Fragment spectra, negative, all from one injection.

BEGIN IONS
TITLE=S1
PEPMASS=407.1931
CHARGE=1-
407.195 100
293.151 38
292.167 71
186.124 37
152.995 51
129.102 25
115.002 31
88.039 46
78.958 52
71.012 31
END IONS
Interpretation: No formula scored well. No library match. Retention time: 5.2 min. Energy setting: 40.

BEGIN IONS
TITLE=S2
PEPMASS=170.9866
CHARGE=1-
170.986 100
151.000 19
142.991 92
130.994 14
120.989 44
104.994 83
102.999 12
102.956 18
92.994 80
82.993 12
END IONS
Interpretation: Ion formula probably C5F5O-. A better scan would help confirm this. Confidence 0.81. The spectrum may be mixed. Retention time: 5.3 min. Energy setting: 40.
Ranked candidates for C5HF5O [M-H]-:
3,4,4,5,5-pentafluorocyclopent-2-en-1-one, O=C1C=C(F)C(F)(F)C1(F)F, p=5%
2,3,4,5,6-pentafluoro-2H-pyran, FC1=C(F)C(F)=C(F)C(F)O1, p=3%
O=C1C(F)=CC(F)(F)C1(F)F (in silico), p=3%
not listed, p=89%
Annotated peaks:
82.993 C4FO-
92.994 C3F3-
104.994 C4F3-
120.989 C4F3O-
142.991 C4F5-
170.986 precursor

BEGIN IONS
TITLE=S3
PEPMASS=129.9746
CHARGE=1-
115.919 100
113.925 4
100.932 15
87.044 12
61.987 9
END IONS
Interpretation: Likely inorganic or metal-containing ion. Confidence 0.80. The spectrum may be mixed. Retention time: 5.2 min. Energy setting: 40.

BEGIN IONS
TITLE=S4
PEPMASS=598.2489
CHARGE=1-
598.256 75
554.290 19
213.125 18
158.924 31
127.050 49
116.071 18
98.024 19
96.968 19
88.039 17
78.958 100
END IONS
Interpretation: No formula scored well. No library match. Retention time: 5.3 min. Energy setting: 40.

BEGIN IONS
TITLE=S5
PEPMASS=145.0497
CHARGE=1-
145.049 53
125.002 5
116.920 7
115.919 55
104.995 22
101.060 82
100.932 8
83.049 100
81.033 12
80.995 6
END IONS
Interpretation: The ion is C6H9O4-. A better scan would help confirm this. Confidence 0.97. The spectrum may be mixed. Retention time: 5.3 min. Energy setting: 40.
Annotated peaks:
81.033 C5H5O-
83.049 C5H7O-
101.060 C5H9O2-
145.049 precursor

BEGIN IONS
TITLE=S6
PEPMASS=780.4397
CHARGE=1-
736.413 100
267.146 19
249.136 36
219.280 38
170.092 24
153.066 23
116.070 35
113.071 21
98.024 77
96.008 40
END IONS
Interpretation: No formula scored well. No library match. Retention time: 5.3 min. Energy setting: 40.

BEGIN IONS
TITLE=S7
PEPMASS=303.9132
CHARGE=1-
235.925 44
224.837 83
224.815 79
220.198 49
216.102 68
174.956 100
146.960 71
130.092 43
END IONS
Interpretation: Likely inorganic or metal-containing ion. Confidence 0.65. Retention time: 5.2 min. Energy setting: 40.

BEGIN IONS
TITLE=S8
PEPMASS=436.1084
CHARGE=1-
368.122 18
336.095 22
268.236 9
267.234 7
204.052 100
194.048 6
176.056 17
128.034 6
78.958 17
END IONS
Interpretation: Likely formula C14H19N5O7 ([M-H+HCOONa]-, ion C15H19N5NaO9-). Likely class: Purine nucleosides. Another ion of the same compound would help confirm this. Confidence 0.90. Retention time: 5.2 min. Energy setting: 40.
Annotated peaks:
336.095 C13H14N5O6-
368.122 C14H18N5O7-

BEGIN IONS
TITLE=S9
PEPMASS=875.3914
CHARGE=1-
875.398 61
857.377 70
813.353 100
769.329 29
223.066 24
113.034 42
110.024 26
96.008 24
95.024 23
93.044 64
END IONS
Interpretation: Ion formula probably C43H55N8O12-. Confidence 0.54. Retention time: 5.2 min. Energy setting: 40.
Annotated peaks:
93.044 C5H5N2-
95.024 C4H3N2O-
96.008 C4H2NO2-
110.024 C5H4NO2-
113.034 C4H5N2O2-
813.353 C41H49N8O10-
857.377 C43H53N8O11-
875.398 precursor

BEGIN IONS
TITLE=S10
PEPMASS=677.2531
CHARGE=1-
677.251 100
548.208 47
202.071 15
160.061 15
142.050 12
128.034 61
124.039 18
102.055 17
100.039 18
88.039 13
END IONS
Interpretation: Ion formula probably C27H41N4O16-. Confidence 0.88. Retention time: 5.2 min. Energy setting: 40.
Annotated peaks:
88.039 C3H6NO2-
100.039 C4H6NO2-
102.055 C4H8NO2-
124.039 C6H6NO2-
128.034 C5H6NO3-
142.050 C6H8NO3-
160.061 C6H10NO4-
202.071 C8H12NO5-
548.208 C22H34N3O13-
677.251 precursor

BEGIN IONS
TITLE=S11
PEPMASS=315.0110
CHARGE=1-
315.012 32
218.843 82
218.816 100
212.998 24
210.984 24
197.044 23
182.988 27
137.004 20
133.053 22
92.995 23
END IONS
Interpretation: Ion formula probably C8H6F7O5-. Another ion of the same compound would help confirm this. Much of the strong signal is not assigned to this ion. Retention time: 5.3 min. Energy setting: 40.

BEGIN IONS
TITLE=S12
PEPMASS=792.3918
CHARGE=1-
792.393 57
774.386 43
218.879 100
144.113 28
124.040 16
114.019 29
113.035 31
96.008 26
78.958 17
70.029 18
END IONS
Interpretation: No formula scored well. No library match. Retention time: 5.3 min. Energy setting: 40.

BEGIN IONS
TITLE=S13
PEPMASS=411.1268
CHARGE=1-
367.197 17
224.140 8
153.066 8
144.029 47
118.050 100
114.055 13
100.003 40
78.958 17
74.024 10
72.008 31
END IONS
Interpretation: [M-H]- of C15H20N6O8, probably N6-Threonylcarbamoyladenosine, CC(O)C(NC(=O)Nc1ncnc2c1ncn2C1OC(CO)C(O)C1O)C(=O)O. Confidence 0.83. Retention time: 5.2 min. Energy setting: 40.
Ranked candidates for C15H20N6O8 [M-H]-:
N6-Threonylcarbamoyladenosine, CC(O)C(NC(=O)Nc1ncnc2c1ncn2C1OC(CO)C(O)C1O)C(=O)O, p=83%
not listed, p=17%
Annotated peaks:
72.008 C2H2NO2-
74.024 C2H4NO2- glycinate
100.003 C3H2NO3-
114.055 C5H8NO2-
118.050 C4H8NO3- (piece *NC(C(=O)O)C(C)O)
153.066 C7H9N2O2-

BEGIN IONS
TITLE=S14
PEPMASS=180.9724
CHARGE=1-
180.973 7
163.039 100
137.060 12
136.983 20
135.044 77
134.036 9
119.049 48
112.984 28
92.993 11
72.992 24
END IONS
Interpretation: Likely inorganic or metal-containing ion. A better scan would help confirm this. Confidence 0.78. The spectrum may be mixed. Retention time: 5.3 min. Energy setting: 40.

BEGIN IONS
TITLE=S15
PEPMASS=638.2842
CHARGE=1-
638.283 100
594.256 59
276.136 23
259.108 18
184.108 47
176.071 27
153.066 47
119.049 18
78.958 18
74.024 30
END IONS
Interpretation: No formula scored well. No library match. Retention time: 5.3 min. Energy setting: 40.

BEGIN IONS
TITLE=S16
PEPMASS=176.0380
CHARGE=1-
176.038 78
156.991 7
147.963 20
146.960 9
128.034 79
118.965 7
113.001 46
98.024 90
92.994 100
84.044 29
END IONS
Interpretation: Ion formula probably C6H10NO3S-. This spectrum alone may not be enough to confirm it. Confidence 0.54. Retention time: 5.3 min. Energy setting: 40.
Ranked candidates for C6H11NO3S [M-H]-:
N-formyl-l-methionine, CSCCC(NC=O)C(=O)O, p=33%
not listed, p=67%
Annotated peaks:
84.044 C4H6NO-
98.024 C4H4NO2-
128.034 C5H6NO3-
176.038 precursor

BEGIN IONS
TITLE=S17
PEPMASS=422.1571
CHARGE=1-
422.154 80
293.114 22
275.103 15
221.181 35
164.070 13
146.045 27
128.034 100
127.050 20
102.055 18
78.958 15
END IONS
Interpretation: Precursor loses C5H7NO3 to 293.114. No formula scored well. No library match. Retention time: 5.2 min. Energy setting: 40.

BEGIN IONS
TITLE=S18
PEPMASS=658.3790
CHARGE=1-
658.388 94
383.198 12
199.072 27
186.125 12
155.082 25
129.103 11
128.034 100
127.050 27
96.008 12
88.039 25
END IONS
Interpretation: No formula scored well. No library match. Retention time: 5.3 min. Energy setting: 40.

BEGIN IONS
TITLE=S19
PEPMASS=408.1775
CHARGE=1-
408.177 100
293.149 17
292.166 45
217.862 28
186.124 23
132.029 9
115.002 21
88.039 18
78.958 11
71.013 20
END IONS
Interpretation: Tentatively Tyr-Leu-Asp, CC(C)CC(NC(=O)C(N)Cc1ccc(O)cc1)C(=O)NC(CC(=O)O)C(=O)O or a related isomer (C19H27N3O7, [M-H]-). Confidence 0.51. Retention time: 5.2 min. Energy setting: 40.
Annotated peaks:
71.013 C3H3O2-
88.039 C3H6NO2-
115.002 C4H3O4-
132.029 C4H6NO4-
186.124 C8H16N3O2-
292.166 C15H22N3O3-
293.149 C15H21N2O4-
408.177 precursor

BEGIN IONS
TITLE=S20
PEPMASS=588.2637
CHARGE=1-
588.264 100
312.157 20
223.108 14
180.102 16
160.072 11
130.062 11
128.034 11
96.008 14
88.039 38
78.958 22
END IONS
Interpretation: No formula scored well. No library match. Retention time: 5.2 min. Energy setting: 40.

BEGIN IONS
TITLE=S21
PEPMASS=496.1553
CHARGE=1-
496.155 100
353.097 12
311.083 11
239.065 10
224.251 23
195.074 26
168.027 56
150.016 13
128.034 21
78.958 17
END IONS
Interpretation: Likely (anNAM)-Ae, CC(=O)NC1C2OCC(O2)C(O)C1OC(C)C(=O)NC(C)C(=O)NC(CCC(=O)O)C(=O)O or a close isomer (C19H29N3O11, [M+Na-2H]-). Another ion of the same compound would help confirm this. Confidence 0.73. Retention time: 5.2 min. Energy setting: 40.
Annotated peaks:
128.034 C5H6NO3-
496.155 precursor

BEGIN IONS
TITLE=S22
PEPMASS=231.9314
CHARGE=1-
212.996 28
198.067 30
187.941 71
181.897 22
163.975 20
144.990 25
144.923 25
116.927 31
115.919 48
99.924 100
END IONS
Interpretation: Likely inorganic or metal-containing ion. Confidence 0.80. Retention time: 5.3 min. Energy setting: 40.

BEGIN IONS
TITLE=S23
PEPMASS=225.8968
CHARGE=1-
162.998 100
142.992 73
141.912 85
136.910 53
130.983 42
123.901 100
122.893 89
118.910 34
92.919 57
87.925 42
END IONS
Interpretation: Likely inorganic or metal-containing ion. Confidence 0.80. Retention time: 5.2 min. Energy setting: 40.

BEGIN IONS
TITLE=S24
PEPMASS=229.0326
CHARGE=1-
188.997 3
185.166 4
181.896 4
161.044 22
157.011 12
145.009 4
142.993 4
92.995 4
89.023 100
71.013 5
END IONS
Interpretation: Likely formula C6H10O5 ([M-H+HCOONa]-, ion C7H10NaO7-). Another ion of the same compound would help confirm this. Confidence 0.78. Retention time: 5.2 min. Energy setting: 40.
Annotated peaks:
89.023 C3H5O3-
92.995 C3H2NaO2-
157.011 C4H6NaO5-
161.044 C6H9O5-

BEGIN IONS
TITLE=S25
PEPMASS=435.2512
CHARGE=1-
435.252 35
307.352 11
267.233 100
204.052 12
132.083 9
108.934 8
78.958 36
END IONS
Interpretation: Likely formula C21H41O7P ([M-H]-, ion C21H40O7P-). Confidence 0.70. Retention time: 5.2 min. Energy setting: 40.
Ranked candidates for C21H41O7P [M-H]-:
CCCCCCCC=CCCCCCCCC(=O)OCC(O)COP(=O)(O)OC (in silico), p=14%
not listed, p=86%
Annotated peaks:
78.958 O3P-
267.233 C17H31O2-
435.252 precursor

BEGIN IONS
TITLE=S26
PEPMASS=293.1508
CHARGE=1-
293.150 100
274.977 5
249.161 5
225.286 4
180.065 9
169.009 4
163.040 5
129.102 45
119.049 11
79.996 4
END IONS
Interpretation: Likely formula C15H22N2O4 ([M-H]-, ion C15H21N2O4-). Likely class: Carboxylic acids and derivatives. Confidence 0.97. Retention time: 5.2 min. Energy setting: 40.
Ranked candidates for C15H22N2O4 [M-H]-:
H-Leu-Tyr-OH, CC(C)CC(N)C(=O)NC(Cc1ccc(O)cc1)C(=O)O, p=30%
Ile-Tyr, CCC(C)C(N)C(=O)NC(Cc1ccc(O)cc1)C(=O)O, p=22%
not listed, p=48%
Annotated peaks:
119.049 C8H7O-
129.102 C6H13N2O-
163.040 C9H7O3-
180.065 C9H10NO3-
249.161 C14H21N2O2-
293.150 precursor

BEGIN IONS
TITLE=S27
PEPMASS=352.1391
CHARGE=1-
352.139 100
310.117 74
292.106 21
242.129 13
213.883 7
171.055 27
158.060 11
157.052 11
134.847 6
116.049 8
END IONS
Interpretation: No formula scored well. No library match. Retention time: 5.2 min. Energy setting: 40.

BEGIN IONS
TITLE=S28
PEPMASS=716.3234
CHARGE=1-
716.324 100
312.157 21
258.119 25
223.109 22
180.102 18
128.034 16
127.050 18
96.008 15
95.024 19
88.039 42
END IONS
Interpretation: No formula scored well. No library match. Retention time: 5.2 min. Energy setting: 40.

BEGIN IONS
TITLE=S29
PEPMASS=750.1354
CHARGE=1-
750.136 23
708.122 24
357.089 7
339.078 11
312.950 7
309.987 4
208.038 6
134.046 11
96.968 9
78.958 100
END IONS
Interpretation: Tentatively 3'-dephospho-acetyl-coenzyme A, CC(=O)SCCNC(=O)CCNC(=O)C(O)C(C)(C)COP(=O)(O)OP(=O)(O)OCC1OC(n2cnc3c(N)ncnc32)C(O)C1O or a related isomer (C23H37N7O14P2S, [M+Na-2H]-). Likely class: Fatty Acyls. Another ion of the same compound would help confirm this. Confidence 0.51. Retention time: 5.2 min. Energy setting: 40.
Annotated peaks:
78.958 O3P-
96.968 H2O4P-
750.136 precursor

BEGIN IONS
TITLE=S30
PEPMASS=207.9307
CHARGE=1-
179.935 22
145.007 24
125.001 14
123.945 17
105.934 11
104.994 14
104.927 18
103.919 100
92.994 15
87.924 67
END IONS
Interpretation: Likely inorganic or metal-containing ion. Confidence 0.80. Retention time: 5.3 min. Energy setting: 40.

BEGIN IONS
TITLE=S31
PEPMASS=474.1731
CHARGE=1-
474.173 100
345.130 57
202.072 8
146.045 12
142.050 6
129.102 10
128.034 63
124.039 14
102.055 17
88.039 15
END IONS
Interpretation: Ion formula probably C19H28N3O11-. Confidence 0.79. Retention time: 5.2 min. Energy setting: 40.
Annotated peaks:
88.039 C3H6NO2-
102.055 C4H8NO2-
124.039 C6H6NO2-
128.034 C5H6NO3-
129.102 C6H13N2O-
142.050 C6H8NO3-
146.045 C5H8NO4-
202.072 C8H12NO5-
345.130 C14H21N2O8-
474.173 precursor

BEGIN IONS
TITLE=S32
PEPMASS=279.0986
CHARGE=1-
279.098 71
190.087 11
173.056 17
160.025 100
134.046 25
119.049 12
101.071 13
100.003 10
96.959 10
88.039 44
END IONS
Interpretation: Tentatively CC(NC(=O)C(Cc1ccc(O)cc1)NC=O)C(=O)O or a related isomer (C13H16N2O5, [M-H]-). Likely class: Carboxylic acids and derivatives. Confidence 0.55. The spectrum may be mixed. Retention time: 5.2 min. Energy setting: 40.
Ranked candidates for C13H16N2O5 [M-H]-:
CC(NC(=O)C(Cc1ccc(O)cc1)NC=O)C(=O)O, p=55%
not listed, p=45%
Annotated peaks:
88.039 C3H6NO2-
100.003 C3H2NO3-
101.071 C4H9N2O-
119.049 C8H7O-
134.046 C4H8NO4-
160.025 C5H6NO5-
173.056 C6H9N2O4-
190.087 C11H12NO2-
279.098 precursor

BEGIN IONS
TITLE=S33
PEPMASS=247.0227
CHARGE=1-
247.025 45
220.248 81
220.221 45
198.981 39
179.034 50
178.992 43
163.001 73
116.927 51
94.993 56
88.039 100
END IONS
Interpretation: Ion formula probably C10H8NaO6-. Another ion of the same compound would help confirm this. The spectrum may be mixed. Retention time: 5.2 min. Energy setting: 40.

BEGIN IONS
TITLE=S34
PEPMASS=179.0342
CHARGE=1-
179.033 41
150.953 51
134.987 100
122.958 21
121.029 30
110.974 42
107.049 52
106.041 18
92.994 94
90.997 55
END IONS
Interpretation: Likely formula C9H8O4 ([M-H]-, ion C9H7O4-). Much of the strong signal is not assigned to this ion. Retention time: 5.2 min. Energy setting: 40.

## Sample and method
Sample origin: Edwardsiella tarda
MS platform: Agilent 6470A
Time: 5 h
Medium: M9 minimal medium
Treatment: exogenous L-arginine
Strain: ATCC 15947
Material: Bacterial cells
This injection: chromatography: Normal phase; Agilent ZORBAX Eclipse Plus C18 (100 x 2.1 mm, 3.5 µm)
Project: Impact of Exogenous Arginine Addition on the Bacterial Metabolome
